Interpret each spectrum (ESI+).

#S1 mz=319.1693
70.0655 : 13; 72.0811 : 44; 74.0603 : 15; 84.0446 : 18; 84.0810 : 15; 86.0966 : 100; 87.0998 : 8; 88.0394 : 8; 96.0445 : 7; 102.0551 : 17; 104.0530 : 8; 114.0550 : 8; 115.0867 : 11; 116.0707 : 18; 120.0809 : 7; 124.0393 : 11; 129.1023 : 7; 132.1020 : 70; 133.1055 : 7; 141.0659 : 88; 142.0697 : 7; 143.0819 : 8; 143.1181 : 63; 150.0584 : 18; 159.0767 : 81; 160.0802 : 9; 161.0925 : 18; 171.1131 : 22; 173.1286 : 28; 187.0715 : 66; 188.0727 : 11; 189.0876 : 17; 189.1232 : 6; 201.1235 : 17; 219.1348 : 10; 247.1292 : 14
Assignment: Ion formula probably C13H24N3O6+. The selected precursor is its M+1 isotope peak. (p = 0.67). Eluted at 0.9 min.

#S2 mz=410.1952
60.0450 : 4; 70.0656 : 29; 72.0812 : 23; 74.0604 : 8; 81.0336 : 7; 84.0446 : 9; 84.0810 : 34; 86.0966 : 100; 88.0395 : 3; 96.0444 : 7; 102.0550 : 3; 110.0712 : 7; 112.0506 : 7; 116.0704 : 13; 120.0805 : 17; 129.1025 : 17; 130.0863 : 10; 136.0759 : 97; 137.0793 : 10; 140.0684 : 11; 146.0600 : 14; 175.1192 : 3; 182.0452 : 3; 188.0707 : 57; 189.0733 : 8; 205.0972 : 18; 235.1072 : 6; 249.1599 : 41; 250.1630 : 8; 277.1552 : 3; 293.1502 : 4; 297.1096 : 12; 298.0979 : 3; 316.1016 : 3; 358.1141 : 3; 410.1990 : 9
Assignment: Low-mass fragments fit 116.0704 C5H10NO2+, 86.0966 C5H12N+, 84.0810 C5H10N+, 84.0446 C4H6NO+, 74.0604 C3H8NO+, 72.0812 C4H10N+, 70.0656 C4H8N+. Commonly read as 86.0966 (leucine or isoleucine immonium), 84.0810 (lysine or pipecolate immonium), 70.0656 (proline immonium), though other structures fit. Eluted at 1.0 min.

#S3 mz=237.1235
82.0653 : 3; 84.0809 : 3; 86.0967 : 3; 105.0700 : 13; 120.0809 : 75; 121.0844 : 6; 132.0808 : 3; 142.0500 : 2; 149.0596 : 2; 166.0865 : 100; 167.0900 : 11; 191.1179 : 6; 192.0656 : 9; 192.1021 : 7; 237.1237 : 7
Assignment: Ion C12H17N2O3+, likely [M+H]+ of C12H16N2O3; structure open. Class: Carboxylic acids and derivatives. A better scan would help confirm this. (p = 0.92). Eluted at 1.0 min.
Peak formulas, by exact mass: 237.1237 = precursor; 192.1021 = C11H14NO2+ loss of CH3NO; 192.0656 = C10H10NO3+ loss of C2H7N; 191.1179 = C11H15N2O+ loss of CH2O2; 166.0865 = C9H12NO2+ loss of C3H5NO; 105.0700 = C8H9+
Structure candidates for C12H16N2O3 [M+H]+, most likely first: 23% Ala-phe, CC(N)C(=O)NC(Cc1ccccc1)C(=O)O; 5% beta-Ala-Phe, NCCC(=O)NC(Cc1ccccc1)C(=O)O; 72% none of these

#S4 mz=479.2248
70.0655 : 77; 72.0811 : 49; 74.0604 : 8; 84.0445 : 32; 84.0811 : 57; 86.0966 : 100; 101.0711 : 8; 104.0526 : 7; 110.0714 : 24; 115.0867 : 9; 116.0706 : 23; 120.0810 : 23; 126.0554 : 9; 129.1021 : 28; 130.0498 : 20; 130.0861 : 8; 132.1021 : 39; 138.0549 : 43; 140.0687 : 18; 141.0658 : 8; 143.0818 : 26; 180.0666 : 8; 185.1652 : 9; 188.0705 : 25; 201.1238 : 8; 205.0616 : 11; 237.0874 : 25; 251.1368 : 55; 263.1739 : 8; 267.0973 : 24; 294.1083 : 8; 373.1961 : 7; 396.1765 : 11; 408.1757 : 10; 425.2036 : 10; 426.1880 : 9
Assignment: Low-mass fragments fit 130.0498 C5H8NO3+, 116.0706 C5H10NO2+, 115.0867 C5H11N2O+, 101.0711 C4H9N2O+, 86.0966 C5H12N+, 84.0811 C5H10N+, 84.0445 C4H6NO+, 74.0604 C3H8NO+, 72.0811 C4H10N+, 70.0655 C4H8N+. Commonly read as 86.0966 (leucine or isoleucine immonium), 84.0811 (lysine or pipecolate immonium), 84.0445 (glutamate or glutamine fragment), though other structures fit. Eluted at 1.0 min.

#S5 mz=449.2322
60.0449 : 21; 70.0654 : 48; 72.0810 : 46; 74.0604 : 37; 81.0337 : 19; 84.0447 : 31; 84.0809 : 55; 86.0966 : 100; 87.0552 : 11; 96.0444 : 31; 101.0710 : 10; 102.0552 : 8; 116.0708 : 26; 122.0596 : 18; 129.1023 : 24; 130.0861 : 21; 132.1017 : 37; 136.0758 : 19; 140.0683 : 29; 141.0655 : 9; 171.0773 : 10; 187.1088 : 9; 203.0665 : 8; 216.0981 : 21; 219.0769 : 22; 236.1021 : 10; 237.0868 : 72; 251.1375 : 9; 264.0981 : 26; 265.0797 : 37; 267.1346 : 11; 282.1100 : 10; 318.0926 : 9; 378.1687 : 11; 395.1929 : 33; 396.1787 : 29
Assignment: Low-mass fragments fit 116.0708 C5H10NO2+, 102.0552 C4H8NO2+, 101.0710 C4H9N2O+, 87.0552 C3H7N2O+, 86.0966 C5H12N+, 84.0809 C5H10N+, 84.0447 C4H6NO+, 74.0604 C3H8NO+, 72.0810 C4H10N+, 70.0654 C4H8N+, 60.0449 C2H6NO+. Commonly read as 86.0966 (leucine or isoleucine immonium), 84.0809 (lysine or pipecolate immonium), 84.0447 (glutamate or glutamine fragment), though other structures fit. Eluted at 1.0 min.

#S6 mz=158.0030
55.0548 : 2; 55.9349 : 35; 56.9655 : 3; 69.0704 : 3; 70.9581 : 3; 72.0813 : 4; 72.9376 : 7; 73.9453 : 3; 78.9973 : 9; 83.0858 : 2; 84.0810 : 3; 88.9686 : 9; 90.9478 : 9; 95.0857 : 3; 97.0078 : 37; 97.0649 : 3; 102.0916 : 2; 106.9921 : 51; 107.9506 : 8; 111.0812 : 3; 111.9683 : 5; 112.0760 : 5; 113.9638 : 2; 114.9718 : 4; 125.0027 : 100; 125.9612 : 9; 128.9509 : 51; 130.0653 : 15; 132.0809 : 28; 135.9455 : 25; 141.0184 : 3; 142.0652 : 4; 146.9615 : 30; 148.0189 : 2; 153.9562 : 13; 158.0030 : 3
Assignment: No annotation. Eluted at 1.0 min.

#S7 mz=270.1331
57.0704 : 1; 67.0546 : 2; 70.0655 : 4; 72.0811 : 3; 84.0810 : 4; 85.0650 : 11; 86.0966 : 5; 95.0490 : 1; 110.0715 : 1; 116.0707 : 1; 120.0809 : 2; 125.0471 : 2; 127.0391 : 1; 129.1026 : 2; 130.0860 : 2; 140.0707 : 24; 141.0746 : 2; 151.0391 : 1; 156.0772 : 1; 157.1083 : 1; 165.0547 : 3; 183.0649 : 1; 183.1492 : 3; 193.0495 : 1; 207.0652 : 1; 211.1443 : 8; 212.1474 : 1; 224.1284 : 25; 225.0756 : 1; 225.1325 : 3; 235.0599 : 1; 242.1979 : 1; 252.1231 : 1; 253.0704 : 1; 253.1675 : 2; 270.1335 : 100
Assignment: Ion formula probably C13H20NO5+. A better scan would help confirm this. (p = 0.76). Eluted at 0.9 min.
Peak formulas, by exact mass: 270.1335 = precursor; 252.1231 = C13H18NO4+ loss of H2O; 225.0756 = C11H13O5+ loss of C2H7N; 224.1284 = C12H18NO3+ loss of CH2O2; 183.0649 = C9H11O4+ loss of C4H9NO; 165.0547 = C9H9O3+; 140.0707 = C7H10NO2+; 130.0860 = C6H12NO2+; 127.0391 = C6H7O3+; 116.0707 = C5H10NO2+; 86.0966 = C5H12N+; 85.0650 = C5H9O+; 84.0810 = C5H10N+; 72.0811 = C4H10N+; 70.0655 = C4H8N+; 67.0546 = C5H7+; 57.0704 = C4H9+

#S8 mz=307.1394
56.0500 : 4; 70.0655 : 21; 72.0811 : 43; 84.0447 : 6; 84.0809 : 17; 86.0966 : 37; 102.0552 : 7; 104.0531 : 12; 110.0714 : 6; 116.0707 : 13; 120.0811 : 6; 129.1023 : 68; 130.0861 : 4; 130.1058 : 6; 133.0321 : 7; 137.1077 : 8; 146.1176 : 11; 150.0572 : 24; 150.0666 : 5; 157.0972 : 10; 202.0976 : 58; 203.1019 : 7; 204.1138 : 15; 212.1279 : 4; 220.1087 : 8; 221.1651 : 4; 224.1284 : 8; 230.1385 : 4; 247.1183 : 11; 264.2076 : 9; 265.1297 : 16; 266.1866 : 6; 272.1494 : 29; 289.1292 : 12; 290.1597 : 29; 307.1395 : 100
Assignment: Tentative formulas, best first: C14H19N4O4+ (score 0.19, explains 75%). Mass differences fit H2O to 289.1292, C2H2O to 265.1297, C2H4O2 to 247.1183. Low-mass fragments fit 137.1077 C8H13N2+, 116.0707 C5H10NO2+, 102.0552 C4H8NO2+, 86.0966 C5H12N+, 84.0809 C5H10N+, 84.0447 C4H6NO+, 72.0811 C4H10N+, 70.0655 C4H8N+, 56.0500 C3H6N+. Commonly read as 86.0966 (leucine or isoleucine immonium), 84.0809 (lysine or pipecolate immonium), 70.0655 (proline immonium), though other structures fit. Eluted at 0.9 min.

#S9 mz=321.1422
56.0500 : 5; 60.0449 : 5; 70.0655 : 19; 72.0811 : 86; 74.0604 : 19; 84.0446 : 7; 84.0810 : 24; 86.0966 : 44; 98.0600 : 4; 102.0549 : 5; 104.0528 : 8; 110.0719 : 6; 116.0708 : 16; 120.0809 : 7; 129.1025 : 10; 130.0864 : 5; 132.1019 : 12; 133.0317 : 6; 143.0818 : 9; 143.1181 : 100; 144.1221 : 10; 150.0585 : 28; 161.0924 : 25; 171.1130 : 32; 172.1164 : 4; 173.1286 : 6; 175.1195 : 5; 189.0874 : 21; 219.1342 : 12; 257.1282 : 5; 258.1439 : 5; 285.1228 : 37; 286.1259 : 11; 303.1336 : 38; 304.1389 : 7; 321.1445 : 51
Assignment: Ion formula probably C16H21N2O5+. (p = 0.74). Eluted at 1.0 min.
Peak formulas, by exact mass: 321.1445 = precursor; 303.1336 = C16H19N2O4+ loss of H2O; 285.1228 = C16H17N2O3+ loss of 2 H2O; 257.1282 = C15H17N2O2+ loss of CH2O2 + H2O; 189.0874 = C7H13N2O4+; 173.1286 = C8H17N2O2+; 171.1130 = C8H15N2O2+; 161.0924 = C6H13N2O3+; 143.1181 = C7H15N2O+; 143.0818 = C6H11N2O2+; 132.1019 = C6H14NO2+; 130.0864 = C6H12NO2+; 116.0708 = C5H10NO2+; 102.0549 = C4H8NO2+; 98.0600 = C5H8NO+; 86.0966 = C5H12N+; 84.0810 = C5H10N+; 84.0446 = C4H6NO+; 74.0604 = C3H8NO+; 72.0811 = C4H10N+; 70.0655 = C4H8N+; 60.0449 = C2H6NO+; 56.0500 = C3H6N+

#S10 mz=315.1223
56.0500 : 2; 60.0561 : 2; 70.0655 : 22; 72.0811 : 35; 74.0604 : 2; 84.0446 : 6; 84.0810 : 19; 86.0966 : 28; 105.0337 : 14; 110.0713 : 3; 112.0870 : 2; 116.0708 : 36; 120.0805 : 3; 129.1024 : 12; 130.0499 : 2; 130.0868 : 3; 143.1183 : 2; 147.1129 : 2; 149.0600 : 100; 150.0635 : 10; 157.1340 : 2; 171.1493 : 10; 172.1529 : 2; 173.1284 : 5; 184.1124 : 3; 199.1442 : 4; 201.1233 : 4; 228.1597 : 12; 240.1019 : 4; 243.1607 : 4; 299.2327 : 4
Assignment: Low-mass fragments fit 116.0708 C5H10NO2+, 86.0966 C5H12N+, 84.0810 C5H10N+, 84.0446 C4H6NO+, 72.0811 C4H10N+, 70.0655 C4H8N+. Commonly read as 86.0966 (leucine or isoleucine immonium), 84.0810 (lysine or pipecolate immonium), 70.0655 (proline immonium), though other structures fit. Eluted at 1.0 min.

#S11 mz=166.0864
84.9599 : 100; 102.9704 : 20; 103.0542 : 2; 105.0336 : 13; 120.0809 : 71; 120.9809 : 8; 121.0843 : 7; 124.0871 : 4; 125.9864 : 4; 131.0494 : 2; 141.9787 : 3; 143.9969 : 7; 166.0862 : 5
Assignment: Ion formula C9H12NO2+; adduct and structure open. Possibly formed in the source. Much of the strong signal is not assigned to this ion. Eluted at 0.9 min.

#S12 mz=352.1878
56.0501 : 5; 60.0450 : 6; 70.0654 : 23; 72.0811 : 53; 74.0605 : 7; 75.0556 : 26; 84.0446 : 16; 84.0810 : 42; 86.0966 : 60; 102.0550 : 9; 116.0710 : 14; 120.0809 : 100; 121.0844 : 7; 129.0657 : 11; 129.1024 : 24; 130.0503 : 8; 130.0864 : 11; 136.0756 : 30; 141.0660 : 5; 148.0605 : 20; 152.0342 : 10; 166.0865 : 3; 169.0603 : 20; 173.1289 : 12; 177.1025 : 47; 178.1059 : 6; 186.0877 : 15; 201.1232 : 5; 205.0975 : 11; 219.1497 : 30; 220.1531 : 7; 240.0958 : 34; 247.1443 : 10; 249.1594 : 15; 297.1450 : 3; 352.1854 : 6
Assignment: Ion C17H26N3O5+, likely [M+H]+ of C17H25N3O5; structure open. A better scan would help confirm this. (p = 0.89). Eluted at 1.0 min.
Peak formulas, by exact mass: 352.1854 = precursor; 249.1594 = C14H21N2O2+; 247.1443 = C14H19N2O2+; 219.1497 = C13H19N2O+; 205.0975 = C11H13N2O2+; 201.1232 = C9H17N2O3+; 186.0877 = C7H12N3O3+; 177.1025 = C10H13N2O+; 173.1289 = C8H17N2O2+; 169.0603 = C7H9N2O3+; 152.0342 = C7H6NO3+; 148.0605 = C5H10NO4+; 141.0660 = C6H9N2O2+; 136.0756 = C8H10NO+; 130.0864 = C6H12NO2+; 130.0503 = C5H8NO3+; 129.0657 = C5H9N2O2+; 116.0710 = C5H10NO2+; 102.0550 = C4H8NO2+; 86.0966 = C5H12N+; 84.0810 = C5H10N+; 84.0446 = C4H6NO+; 75.0556 = C2H7N2O+; 74.0605 = C3H8NO+; 72.0811 = C4H10N+; 70.0654 = C4H8N+; 60.0450 = C2H6NO+; 56.0501 = C3H6N+

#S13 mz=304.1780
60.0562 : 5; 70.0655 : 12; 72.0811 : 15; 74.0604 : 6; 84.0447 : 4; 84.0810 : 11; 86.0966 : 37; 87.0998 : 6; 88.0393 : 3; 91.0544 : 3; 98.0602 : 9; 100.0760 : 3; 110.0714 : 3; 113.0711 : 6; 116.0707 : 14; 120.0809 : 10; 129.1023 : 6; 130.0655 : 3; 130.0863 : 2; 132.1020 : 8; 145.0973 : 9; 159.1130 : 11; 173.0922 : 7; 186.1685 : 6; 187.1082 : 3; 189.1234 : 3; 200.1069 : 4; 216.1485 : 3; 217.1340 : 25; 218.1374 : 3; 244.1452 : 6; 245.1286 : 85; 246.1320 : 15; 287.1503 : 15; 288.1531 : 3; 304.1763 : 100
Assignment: Likely N=C(N)NCCCC1NC(=O)C(Cc2ccccc2)NC1=O or a close isomer (C15H21N5O2, [M+H]+). (p = 0.73). Eluted at 0.9 min.
Peak formulas, by exact mass: 304.1763 = precursor; 287.1503 = C15H19N4O2+ loss of NH3; 245.1286 = C14H17N2O2+ loss of CH5N3; 244.1452 = C14H18N3O+ loss of CH4N2O; 217.1340 = C13H17N2O+ loss of C2H5N3O; 200.1069 = C13H14NO+; 159.1130 = C7H15N2O2+; 145.0973 = C6H13N2O2+; 132.1020 = C6H14NO2+; 116.0707 = C5H10NO2+; 113.0711 = C5H9N2O+; 98.0602 = C5H8NO+; 86.0966 = C5H12N+; 84.0810 = C5H10N+; 84.0447 = C4H6NO+; 74.0604 = C3H8NO+; 72.0811 = C4H10N+; 70.0655 = C4H8N+
Structure candidates for C15H21N5O2 [M+H]+, most likely first: 73% N=C(N)NCCCC1NC(=O)C(Cc2ccccc2)NC1=O; 27% none of these

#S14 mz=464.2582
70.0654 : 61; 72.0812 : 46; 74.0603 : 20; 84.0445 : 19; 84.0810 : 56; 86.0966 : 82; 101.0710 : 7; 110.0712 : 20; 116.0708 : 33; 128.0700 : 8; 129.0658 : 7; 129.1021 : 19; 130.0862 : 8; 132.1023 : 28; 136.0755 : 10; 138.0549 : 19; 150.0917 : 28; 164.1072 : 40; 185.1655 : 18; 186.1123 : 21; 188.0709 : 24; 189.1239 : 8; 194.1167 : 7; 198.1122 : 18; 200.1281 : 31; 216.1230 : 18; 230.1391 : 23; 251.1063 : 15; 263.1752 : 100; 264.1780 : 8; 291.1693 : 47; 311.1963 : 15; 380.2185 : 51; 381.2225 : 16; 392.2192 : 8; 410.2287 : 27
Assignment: Tentative formulas, best first: C24H38N3O4S+ (score 0.10, explains 100%). Mass differences fit 3 H2O to 410.2287. Low-mass fragments fit 116.0708 C5H10NO2+, 101.0710 C4H9N2O+, 86.0966 C5H12N+, 84.0810 C5H10N+, 84.0445 C4H6NO+, 74.0603 C3H8NO+, 72.0812 C4H10N+, 70.0654 C4H8N+. Commonly read as 86.0966 (leucine or isoleucine immonium), 84.0810 (lysine or pipecolate immonium), 84.0445 (glutamate or glutamine fragment), though other structures fit. Eluted at 1.0 min.

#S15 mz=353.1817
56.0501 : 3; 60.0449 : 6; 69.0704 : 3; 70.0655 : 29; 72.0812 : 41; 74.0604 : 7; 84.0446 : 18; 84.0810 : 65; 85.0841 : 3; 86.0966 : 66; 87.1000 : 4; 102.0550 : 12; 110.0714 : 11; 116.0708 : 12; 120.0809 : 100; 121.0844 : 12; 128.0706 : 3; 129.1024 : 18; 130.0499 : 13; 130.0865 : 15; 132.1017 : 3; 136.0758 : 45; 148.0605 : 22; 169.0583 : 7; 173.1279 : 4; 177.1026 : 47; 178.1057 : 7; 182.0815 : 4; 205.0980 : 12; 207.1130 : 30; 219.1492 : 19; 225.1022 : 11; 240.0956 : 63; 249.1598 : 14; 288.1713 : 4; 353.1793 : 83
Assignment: Tentative formulas, best first: C16H25N4O5+ (score 0.63, explains 93%). If right, neutral C16H24N4O5, [M+H]+. Under C16H25N4O5+: peaks explained: 249.1598 C14H21N2O2+, 225.1022 C14H13N2O+, 219.1492 C13H19N2O+, 207.1130 C11H15N2O2+, 205.0980 C11H13N2O2+, 177.1026 C10H13N2O+, 148.0605 C5H10NO4+, 136.0758 C8H10NO+, 130.0865 C6H12NO2+, 130.0499 C5H8NO3+, 116.0708 C5H10NO2+, 110.0714 C5H8N3+, 102.0550 C4H8NO2+, 86.0966 C5H12N+, 84.0810 C5H10N+, 84.0446 C4H6NO+, 74.0604 C3H8NO+, 72.0812 C4H10N+, 70.0655 C4H8N+, 60.0449 C2H6NO+. Eluted at 0.9 min.

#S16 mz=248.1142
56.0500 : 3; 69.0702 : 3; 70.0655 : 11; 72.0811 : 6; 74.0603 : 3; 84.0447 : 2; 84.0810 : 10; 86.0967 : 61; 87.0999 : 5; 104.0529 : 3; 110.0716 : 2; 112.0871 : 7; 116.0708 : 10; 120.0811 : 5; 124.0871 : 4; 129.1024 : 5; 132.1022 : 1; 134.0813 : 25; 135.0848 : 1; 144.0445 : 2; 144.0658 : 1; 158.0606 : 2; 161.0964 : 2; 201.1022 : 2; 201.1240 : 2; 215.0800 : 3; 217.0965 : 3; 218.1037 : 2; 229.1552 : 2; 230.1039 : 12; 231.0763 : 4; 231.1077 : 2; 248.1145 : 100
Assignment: Ion C11H14N5O2+, likely [M+H]+ of C11H13N5O2; structure open. Eluted at 0.9 min.

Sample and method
Organism or sample type: Mus musculus
Acquired on: QExactive
Sample metadata: strain: DBA/2J; time: 1 week; material: feces
Data set: Mouse Paroxetine administration
